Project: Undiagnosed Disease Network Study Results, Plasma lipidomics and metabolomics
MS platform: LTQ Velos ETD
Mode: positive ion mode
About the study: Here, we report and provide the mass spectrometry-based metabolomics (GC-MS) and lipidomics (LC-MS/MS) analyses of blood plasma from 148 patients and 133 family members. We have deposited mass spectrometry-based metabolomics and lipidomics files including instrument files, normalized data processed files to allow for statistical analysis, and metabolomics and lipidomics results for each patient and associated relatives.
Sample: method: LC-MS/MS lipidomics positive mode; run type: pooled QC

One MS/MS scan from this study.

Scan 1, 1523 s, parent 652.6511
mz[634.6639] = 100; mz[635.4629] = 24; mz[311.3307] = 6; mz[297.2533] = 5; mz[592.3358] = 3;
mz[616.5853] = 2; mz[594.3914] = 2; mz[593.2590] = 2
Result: Ion formula probably C42H84NO3+. What was isolated is the M+2 isotope of that ion.
